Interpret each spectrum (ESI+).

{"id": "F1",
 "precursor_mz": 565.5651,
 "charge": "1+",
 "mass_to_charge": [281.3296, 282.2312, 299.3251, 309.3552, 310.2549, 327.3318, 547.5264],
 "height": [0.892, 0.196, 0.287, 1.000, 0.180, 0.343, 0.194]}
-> Composition C36H73N2O2+; not identified further. This scan alone may not settle the call. Much of the strong signal is not assigned to this ion. Observed at 22.6 min.

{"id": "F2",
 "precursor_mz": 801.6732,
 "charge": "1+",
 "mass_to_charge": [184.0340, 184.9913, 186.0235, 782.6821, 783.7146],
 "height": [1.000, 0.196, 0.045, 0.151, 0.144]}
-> Ion formula probably C46H92N2O6P+. The selected precursor is its M+2 isotope peak. Observed at 22.7 min.

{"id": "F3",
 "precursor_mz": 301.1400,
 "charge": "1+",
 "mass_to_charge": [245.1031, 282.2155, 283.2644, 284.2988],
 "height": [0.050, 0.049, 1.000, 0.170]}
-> Ion formula probably C16H22NaO4+. This scan alone may not settle the call. Observed at 22.7 min.

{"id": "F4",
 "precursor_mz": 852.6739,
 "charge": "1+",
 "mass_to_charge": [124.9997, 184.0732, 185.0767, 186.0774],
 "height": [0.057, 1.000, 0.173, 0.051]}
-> Likely the lipid PC O-42:5 (C50H92NO7P, [M+H]+). The selected precursor is its M+2 isotope peak. Confidence 0.87. Observed at 22.8 min.

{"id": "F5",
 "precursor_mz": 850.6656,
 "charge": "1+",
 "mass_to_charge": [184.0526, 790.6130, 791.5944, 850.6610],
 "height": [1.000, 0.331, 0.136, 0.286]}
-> Likely the lipid PC O-42:5 (C50H92NO7P, [M+H]+). This scan alone may not settle the call. Confidence 0.74. Observed at 22.9 min.
Peak assignments: 790.6130 C47H85NO6P+; 791.5944 C47H84O7P+; 850.6610 C50H93NO7P+ precursor

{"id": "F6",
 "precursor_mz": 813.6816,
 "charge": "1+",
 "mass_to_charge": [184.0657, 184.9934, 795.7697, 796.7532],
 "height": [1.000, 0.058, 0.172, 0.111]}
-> Likely the lipid SM 42:2;O2 (C47H93N2O6P, [M+H]+). This scan alone may not settle the call. Confidence 0.84. Observed at 22.9 min.

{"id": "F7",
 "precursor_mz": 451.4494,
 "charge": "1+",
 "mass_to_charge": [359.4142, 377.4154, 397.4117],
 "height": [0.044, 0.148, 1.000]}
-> Ion formula probably C30H59O2+. Another ion of the same compound would help confirm this. Observed at 22.9 min.

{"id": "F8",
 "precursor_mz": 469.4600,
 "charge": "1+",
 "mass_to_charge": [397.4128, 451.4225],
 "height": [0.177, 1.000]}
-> Composition C30H61O3+; not identified further. This scan alone may not settle the call. Much of the strong signal is not assigned to this ion. Observed at 23.0 min.

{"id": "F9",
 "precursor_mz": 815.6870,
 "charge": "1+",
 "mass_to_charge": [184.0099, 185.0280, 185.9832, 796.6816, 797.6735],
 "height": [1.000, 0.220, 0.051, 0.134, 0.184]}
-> Ion formula probably C47H94N2O6P+. The selected precursor is its M+2 isotope peak. Observed at 23.1 min.

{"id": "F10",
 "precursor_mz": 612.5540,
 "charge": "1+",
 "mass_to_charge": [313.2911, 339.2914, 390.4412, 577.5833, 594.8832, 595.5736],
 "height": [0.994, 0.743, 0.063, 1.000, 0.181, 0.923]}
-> Ion formula probably C37H74NO5+. Observed at 23.1 min.

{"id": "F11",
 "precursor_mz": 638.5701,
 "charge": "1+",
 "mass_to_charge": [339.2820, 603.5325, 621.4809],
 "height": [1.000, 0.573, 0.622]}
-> Composition C39H76NO5+; not identified further. Much of the strong signal is not assigned to this ion. Observed at 23.2 min.

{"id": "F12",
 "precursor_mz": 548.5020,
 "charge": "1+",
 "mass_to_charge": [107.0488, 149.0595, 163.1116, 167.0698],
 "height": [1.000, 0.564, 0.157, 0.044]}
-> [M+NH4]+ of C35H62O3; probably Irganox 1076, CCCCCCCCCCCCCCCCCCOC(=O)CCc1cc(C(C)(C)C)c(O)c(C(C)(C)C)c1 or a near isomer. Class: Fatty Acyls. Confidence 0.81. Observed at 23.2 min.
Peak assignments: 107.0488 C7H7O+; 149.0595 C9H9O2+; 163.1116 C11H15O+; 167.0698 C9H11O3+
Possible structures for C35H62O3 [M+NH4]+ (probability): Irganox 1076, CCCCCCCCCCCCCCCCCCOC(=O)CCc1cc(C(C)(C)C)c(O)c(C(C)(C)C)c1, p=0.81; none of these, p=0.19

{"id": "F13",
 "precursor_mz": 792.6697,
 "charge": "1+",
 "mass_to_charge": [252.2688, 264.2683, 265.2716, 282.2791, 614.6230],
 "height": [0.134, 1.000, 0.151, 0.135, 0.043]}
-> Tentatively the lipid HexCer 42:2;O2 (C48H91NO8, [M+H-H2O]+). Confidence 0.70. Observed at 23.3 min.
Peak assignments: 252.2688 C17H34N+; 264.2683 C18H34N+; 282.2791 C18H36NO+; 614.6230 C42H80NO+

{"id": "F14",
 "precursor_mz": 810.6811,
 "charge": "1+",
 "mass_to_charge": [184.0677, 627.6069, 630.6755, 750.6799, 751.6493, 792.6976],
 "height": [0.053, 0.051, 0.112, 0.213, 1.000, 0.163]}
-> Composition C48H92NO8+; not identified further. This scan alone may not settle the call. Observed at 23.3 min.

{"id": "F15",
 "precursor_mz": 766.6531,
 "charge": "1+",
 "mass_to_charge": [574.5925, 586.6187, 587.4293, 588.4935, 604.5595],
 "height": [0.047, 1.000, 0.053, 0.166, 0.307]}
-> Composition C46H88NO7+; not identified further. This scan alone may not settle the call. Observed at 23.4 min.

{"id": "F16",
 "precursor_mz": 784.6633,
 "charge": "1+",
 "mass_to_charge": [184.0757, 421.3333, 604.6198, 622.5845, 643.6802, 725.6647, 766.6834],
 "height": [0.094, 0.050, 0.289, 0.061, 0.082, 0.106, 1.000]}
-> Ion formula probably C46H90NO8+. This scan alone may not settle the call. Much of the strong signal is not assigned to this ion. Observed at 23.4 min.

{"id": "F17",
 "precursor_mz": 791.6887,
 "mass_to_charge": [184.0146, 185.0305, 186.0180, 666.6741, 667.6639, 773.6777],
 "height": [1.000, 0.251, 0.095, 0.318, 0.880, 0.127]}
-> Ion formula probably C45H94N2O6P+. The selected precursor is its M+2 isotope peak. Observed at 23.5 min.

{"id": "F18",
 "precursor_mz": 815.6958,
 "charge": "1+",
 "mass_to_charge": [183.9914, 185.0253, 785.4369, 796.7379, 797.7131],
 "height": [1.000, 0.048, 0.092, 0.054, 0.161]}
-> Likely the lipid SM 42:1;O2 (C47H95N2O6P, [M+H]+). This scan alone may not settle the call. Confidence 0.72. Observed at 23.5 min.
Peak assignments: 183.9914 C7H5O4P+•

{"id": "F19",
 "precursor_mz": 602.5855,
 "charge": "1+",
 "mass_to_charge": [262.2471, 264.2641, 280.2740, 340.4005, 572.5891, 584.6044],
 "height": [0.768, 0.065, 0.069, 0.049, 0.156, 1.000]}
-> Ion formula probably C40H76NO2+. Much of the strong signal is not assigned to this ion. Observed at 23.5 min.

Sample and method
Organism or sample type: Homo sapiens
Sample: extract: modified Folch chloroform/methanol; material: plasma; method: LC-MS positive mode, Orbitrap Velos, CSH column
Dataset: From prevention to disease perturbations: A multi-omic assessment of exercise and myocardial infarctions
